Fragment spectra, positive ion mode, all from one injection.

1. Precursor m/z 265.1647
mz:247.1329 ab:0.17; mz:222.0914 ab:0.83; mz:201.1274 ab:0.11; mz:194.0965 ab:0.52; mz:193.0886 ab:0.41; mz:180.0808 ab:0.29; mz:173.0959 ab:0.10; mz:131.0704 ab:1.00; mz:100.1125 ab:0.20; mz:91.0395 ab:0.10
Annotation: Tentative composition C12H25O6+. Some main peaks are unassigned, so the spectrum may be mixed. Elutes at 308 s.

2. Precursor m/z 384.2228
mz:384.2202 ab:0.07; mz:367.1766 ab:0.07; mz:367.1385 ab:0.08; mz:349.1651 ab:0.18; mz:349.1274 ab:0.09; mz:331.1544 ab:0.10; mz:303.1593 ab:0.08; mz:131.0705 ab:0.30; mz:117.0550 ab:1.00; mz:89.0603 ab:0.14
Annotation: C16H34NO9+; most likely C16H30O9 as [M+NH4]+. No structure assigned. (p = 0.72). Elutes at 332 s.
Chance of each structure for C16H30O9 [M+NH4]+: CCOC(=O)COCCOCCOCCOCCOCC(=O)OCC 0.09; COC(=O)CCOCCOCCOCCOCCOCCC(=O)OC 0.04; not listed 0.87
Assigned peaks: 384.2202 C16H34NO9+ precursor; 131.0705 C6H11O3+; 117.0550 C5H9O3+; 89.0603 C4H9O2+

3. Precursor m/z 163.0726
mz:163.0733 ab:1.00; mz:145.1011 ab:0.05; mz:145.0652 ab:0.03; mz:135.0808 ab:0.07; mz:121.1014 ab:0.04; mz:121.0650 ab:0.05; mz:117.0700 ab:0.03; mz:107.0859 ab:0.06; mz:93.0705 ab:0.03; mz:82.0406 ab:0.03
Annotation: By mass alone: 121.0650 C8H9O+, 107.0859 C8H11+, 93.0705 C7H9+. Elutes at 313 s.

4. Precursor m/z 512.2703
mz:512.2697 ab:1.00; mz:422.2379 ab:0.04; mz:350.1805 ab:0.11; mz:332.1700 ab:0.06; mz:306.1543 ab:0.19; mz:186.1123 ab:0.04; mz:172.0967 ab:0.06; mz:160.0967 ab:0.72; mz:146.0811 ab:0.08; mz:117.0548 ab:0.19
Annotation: By mass alone: 172.0967 C8H14NO3+, 160.0967 C7H14NO3+, 146.0811 C6H12NO3+, 117.0548 C5H9O3+. Elutes at 321 s.

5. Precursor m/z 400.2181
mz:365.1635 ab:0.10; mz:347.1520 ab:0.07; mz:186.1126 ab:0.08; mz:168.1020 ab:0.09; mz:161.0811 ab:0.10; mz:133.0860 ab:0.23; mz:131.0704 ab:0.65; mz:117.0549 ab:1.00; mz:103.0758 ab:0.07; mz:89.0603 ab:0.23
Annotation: Tentative composition C16H34NO10+. (p = 0.72). Elutes at 307 s.
Chance of each structure for C16H30O10 [M+NH4]+: COC(=O)COCCOCCOCCOCCOCCOCC(=O)OC 0.30; O=C(O)CCOCCOCCOCCOCCOCCOCCC(=O)O 0.26; not listed 0.44
Assigned peaks: 186.1126 C9H16NO3+; 168.1020 C9H14NO2+; 161.0811 C7H13O4+; 133.0860 C6H13O3+; 131.0704 C6H11O3+; 117.0549 C5H9O3+; 103.0758 C5H11O2+; 89.0603 C4H9O2+

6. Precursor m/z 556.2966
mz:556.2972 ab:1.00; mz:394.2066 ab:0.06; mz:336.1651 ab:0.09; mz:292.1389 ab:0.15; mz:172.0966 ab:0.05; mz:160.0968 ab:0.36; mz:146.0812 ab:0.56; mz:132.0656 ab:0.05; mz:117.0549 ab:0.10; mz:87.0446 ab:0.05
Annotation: Tentative formulas, best first: C24H46NO13+ (score 0.79, explains 89%). If C24H46NO13+: fragment formulas: 336.1651 C14H26NO8+, 292.1389 C12H22NO7+, 172.0966 C8H14NO3+, 160.0968 C7H14NO3+, 117.0549 C5H9O3+, 87.0446 C4H7O2+. Elutes at 321 s.

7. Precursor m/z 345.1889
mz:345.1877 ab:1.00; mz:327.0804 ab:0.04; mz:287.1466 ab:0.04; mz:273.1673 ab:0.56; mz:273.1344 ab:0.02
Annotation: C15H30NaO7+; most likely C15H30O7 as [M+Na]+. No structure assigned. (p = 0.90). Elutes at 328 s.
Chance of each structure for C15H30O7 [M+Na]+: CCCCOCCOCCOCCOCCOCCC(=O)O 0.10; CC(O)COC(C)COC(C)COC(C)COCCC(=O)O 0.10; CC(O)COC(C)COC(C)COC(C)COC(C)C(=O)O (in silico) 0.07; not listed 0.73
Assigned peaks: 345.1877 C15H30NaO7+ precursor; 287.1466 C12H24NaO6+; 273.1673 C12H26NaO5+

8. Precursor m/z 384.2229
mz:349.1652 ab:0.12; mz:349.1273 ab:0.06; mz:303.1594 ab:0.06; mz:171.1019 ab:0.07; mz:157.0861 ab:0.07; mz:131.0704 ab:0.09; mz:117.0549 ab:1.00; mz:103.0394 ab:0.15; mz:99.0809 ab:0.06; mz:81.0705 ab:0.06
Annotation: C16H34NO9+; most likely C16H30O9 as [M+NH4]+. No structure assigned. (p = 0.89). Elutes at 326 s.
Assigned peaks: 171.1019 C9H15O3+; 157.0861 C8H13O3+; 131.0704 C6H11O3+; 117.0549 C5H9O3+; 103.0394 C4H7O3+; 99.0809 C6H11O+; 81.0705 C6H9+

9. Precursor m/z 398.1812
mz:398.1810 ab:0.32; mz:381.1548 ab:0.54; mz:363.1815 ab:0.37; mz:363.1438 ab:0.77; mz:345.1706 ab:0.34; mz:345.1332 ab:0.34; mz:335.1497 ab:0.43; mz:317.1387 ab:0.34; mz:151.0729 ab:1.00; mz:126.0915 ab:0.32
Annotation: The ion is C19H28NO8+. (p = 1.00). Elutes at 327 s.
Assigned peaks: 398.1810 C19H28NO8+ precursor; 381.1548 C19H25O8+; 363.1438 C19H23O7+; 345.1332 C19H21O6+; 335.1497 C18H23O6+; 317.1387 C18H21O5+

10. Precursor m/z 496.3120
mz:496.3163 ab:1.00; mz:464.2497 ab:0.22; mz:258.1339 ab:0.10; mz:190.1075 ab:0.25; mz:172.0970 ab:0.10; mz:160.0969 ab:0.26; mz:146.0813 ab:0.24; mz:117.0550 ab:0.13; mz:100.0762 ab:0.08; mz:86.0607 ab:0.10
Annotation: Tentative formulas, best first: C23H46NO10+ (score 0.90, explains 73%); C24H50NO5S2+ (score 0.09, explains 73%). If C23H46NO10+: fragments: 258.1339 C12H20NO5+, 190.1075 C8H16NO4+, 172.0970 C8H14NO3+, 160.0969 C7H14NO3+, 146.0813 C6H12NO3+, 117.0550 C5H9O3+, 100.0762 C5H10NO+, 86.0607 C4H8NO+. Elutes at 331 s.

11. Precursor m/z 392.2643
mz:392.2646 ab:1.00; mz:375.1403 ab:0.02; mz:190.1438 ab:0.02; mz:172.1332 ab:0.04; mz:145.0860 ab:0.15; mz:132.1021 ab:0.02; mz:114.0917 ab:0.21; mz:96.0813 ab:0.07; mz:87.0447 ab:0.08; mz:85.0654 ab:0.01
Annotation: Tentative composition C19H38NO7+. The call may need more than this one scan. (p = 0.54). Elutes at 329 s.
Assigned peaks: 392.2646 C19H38NO7+ precursor; 190.1438 C9H20NO3+; 172.1332 C9H18NO2+; 145.0860 C7H13O3+; 87.0447 C4H7O2+; 85.0654 C5H9O+

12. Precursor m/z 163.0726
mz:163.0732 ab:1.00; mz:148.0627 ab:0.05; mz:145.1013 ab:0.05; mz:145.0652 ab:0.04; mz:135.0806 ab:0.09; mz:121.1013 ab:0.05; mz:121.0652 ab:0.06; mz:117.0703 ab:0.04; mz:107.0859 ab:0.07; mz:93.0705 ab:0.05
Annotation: Tentative composition C6H7N6+. May be an in-source fragment. Elutes at 325 s.

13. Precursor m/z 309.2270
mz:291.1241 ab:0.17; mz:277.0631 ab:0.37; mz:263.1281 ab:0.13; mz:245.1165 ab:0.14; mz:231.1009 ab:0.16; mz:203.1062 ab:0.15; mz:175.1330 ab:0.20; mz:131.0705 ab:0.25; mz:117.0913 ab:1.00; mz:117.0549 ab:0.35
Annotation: Tentative composition C15H33O6+. (p = 0.59). Elutes at 316 s.
Assigned peaks: 175.1330 C9H19O3+; 131.0705 C6H11O3+; 117.0913 C6H13O2+; 117.0549 C5H9O3+

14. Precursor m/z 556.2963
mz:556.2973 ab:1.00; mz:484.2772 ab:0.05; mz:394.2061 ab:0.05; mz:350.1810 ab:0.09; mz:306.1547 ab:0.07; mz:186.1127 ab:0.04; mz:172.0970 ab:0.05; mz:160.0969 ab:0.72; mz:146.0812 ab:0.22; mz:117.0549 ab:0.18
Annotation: Tentative formulas, best first: C24H46NO13+ (score 0.87, explains 89%). If C24H46NO13+: fragments: 484.2772 C21H42NO11+, 350.1810 C15H28NO8+, 306.1547 C13H24NO7+, 186.1127 C9H16NO3+, 172.0970 C8H14NO3+, 160.0969 C7H14NO3+, 117.0549 C5H9O3+. Elutes at 315 s.

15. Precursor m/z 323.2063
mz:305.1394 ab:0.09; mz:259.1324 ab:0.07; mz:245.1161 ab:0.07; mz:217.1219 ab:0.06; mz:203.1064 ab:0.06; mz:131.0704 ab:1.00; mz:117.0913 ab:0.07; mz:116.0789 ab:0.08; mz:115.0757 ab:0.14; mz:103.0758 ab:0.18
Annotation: C15H31O7+; most likely C15H30O7 as [M+H]+. No structure assigned. (p = 0.80). Elutes at 333 s.
Assigned peaks: 131.0704 C6H11O3+; 117.0913 C6H13O2+; 115.0757 C6H11O2+; 103.0758 C5H11O2+

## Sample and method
Source given for the study: environmental samples
Acquired on: Q Exactive
Preparation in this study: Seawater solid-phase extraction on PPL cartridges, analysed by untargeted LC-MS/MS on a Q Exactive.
Material: coastal sea water DOM
Extract: PPL solid-phase extraction
Dataset: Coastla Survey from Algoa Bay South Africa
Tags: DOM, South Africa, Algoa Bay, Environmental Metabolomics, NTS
